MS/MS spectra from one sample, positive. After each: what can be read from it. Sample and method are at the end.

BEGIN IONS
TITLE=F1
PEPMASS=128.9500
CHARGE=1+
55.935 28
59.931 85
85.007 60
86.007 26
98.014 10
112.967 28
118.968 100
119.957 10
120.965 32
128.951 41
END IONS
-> Likely inorganic or metal-containing ion. Estimated probability 0.80. RT = 8.4 min

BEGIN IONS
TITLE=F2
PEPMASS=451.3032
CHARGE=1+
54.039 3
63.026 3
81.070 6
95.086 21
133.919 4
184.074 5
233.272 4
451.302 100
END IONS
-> Ion formula probably C24H44NaO6+. Estimated probability 0.50. RT = 8.4 min.
Fragment ions: m/z 451.302 precursor; m/z 184.074 C9H12O4+•; m/z 95.086 C7H11+; m/z 81.070 C6H9+
Possible structures for C24H44O6 [M+Na]+ (probability): 0.11 CCCCCCCCCCCCCCCCCCOC1=C(O)C(=O)OC1C(O)CO; 0.89 something else

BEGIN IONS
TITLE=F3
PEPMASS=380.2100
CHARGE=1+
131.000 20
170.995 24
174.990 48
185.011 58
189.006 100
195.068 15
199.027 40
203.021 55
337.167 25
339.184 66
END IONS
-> Likely metal adduct ion. Estimated probability 0.87. RT = 8.4 min

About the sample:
Sample origin: Mus musculus
Mass spectrometer: Q Exactive
Sex: female
Extract: methanol-water (1:1)
Material: vagina
Method: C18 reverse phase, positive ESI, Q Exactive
Title: ABX 3D Mouse Plates 17-21
Repository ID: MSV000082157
